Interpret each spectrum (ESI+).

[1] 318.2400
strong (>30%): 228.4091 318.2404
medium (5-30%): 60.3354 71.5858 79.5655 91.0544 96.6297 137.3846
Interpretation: Composition C18H33NNaO2+; not identified further. Another ion of the same compound would help confirm this. Much of the strong signal is not assigned to this ion. Retention time: 45 s. Collision energy 50.

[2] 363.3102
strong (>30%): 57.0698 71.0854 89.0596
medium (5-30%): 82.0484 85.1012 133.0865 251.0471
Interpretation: Likely 3,6,9,12-Tetraoxatetracosan-1-ol, CCCCCCCCCCCCOCCOCCOCCOCCO or a close isomer (C20H42O5, [M+H]+). Retention time: 46 s. Collision energy 50.
Peak assignments: m/z 85.1012 C6H13+; m/z 71.0854 C5H11+; m/z 57.0698 C4H9+
Structure candidates for C20H42O5 [M+H]+, most likely first: 89% 3,6,9,12-Tetraoxatetracosan-1-ol, CCCCCCCCCCCCOCCOCCOCCOCCO; 11% something else

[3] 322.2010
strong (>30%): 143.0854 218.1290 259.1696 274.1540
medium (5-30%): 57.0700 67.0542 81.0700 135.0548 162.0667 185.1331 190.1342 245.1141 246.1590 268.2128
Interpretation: C18H28NO4+; most likely C18H24O4 as [M+NH4]+. No structure assigned. A better scan would help confirm this. Retention time: 46 s. Collision energy 50.
Peak assignments: m/z 259.1696 C17H23O2+ (loss of CH5NO2); m/z 218.1290 C14H18O2+•; m/z 190.1342 C13H18O+•; m/z 185.1331 C14H17+ (loss of C4H11NO4); m/z 162.0667 C10H10O2+•; m/z 143.0854 C11H11+ (loss of C7H17NO4); m/z 81.0700 C6H9+; m/z 67.0542 C5H7+; m/z 57.0700 C4H9+

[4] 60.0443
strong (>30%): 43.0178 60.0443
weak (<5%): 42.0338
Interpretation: Composition C2H6NO+; not identified further. Retention time: 46 s. Collision energy 50.
Peak assignments: m/z 60.0443 C2H6NO+ precursor; m/z 43.0178 C2H3O+ (loss of NH3); m/z 42.0338 C2H4N+ (loss of H2O)

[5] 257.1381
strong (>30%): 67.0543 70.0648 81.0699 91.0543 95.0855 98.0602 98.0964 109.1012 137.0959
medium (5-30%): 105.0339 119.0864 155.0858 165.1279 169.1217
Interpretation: Mass differences fit C6H10O5 to 95.0855. Small ions: 169.1217 C10H17O2+, 155.0858 C12H11+, 137.0959 C9H13O+, 109.1012 C8H13+, 98.0964 C6H12N+, 98.0602 C5H8NO+, 95.0855 C7H11+, 91.0543 C7H7+, 81.0699 C6H9+, 70.0648 C4H8N+, 67.0543 C5H7+. No confident formula. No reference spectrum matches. Retention time: 46 s. Collision energy 50.

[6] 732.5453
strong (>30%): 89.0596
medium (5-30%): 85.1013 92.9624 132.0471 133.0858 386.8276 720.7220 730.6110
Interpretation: Ion formula probably C36H78NO13+. Retention time: 46 s. Collision energy 50.
Peak assignments: m/z 133.0858 C6H13O3+; m/z 89.0596 C4H9O2+; m/z 85.1013 C6H13+
Structure candidates for C36H74O13 [M+NH4]+, most likely first: 21% CCCCCCCCCCCCOCCOCCOCCOCCOCCOCCOCCOCCOCCOCCOCCOCCO; 79% something else

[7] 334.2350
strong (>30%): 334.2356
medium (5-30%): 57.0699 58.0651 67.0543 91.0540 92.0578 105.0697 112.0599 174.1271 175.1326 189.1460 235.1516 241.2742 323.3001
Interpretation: Ion formula probably C18H33NNaO3+. Retention time: 46 s. Collision energy 50.
Peak assignments: m/z 334.2356 C18H33NNaO3+ precursor; m/z 175.1326 C9H19O3+ (loss of C9H14NNa); m/z 174.1271 C12H16N+ (loss of C6H17NaO3); m/z 105.0697 C8H9+; m/z 91.0540 C7H7+; m/z 67.0543 C5H7+; m/z 58.0651 C3H8N+; m/z 57.0699 C4H9+

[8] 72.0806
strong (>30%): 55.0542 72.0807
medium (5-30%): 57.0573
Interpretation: Composition C4H10N+; not identified further. Possibly formed in the source. Retention time: 46 s. Collision energy 50.
Peak assignments: m/z 72.0807 C4H10N+ precursor; m/z 55.0542 C4H7+ (loss of NH3)

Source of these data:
Instrument: Thermo Orbitrap Exploris 240
Run type: pooled QC
Run details: material: Bacterial cells
Data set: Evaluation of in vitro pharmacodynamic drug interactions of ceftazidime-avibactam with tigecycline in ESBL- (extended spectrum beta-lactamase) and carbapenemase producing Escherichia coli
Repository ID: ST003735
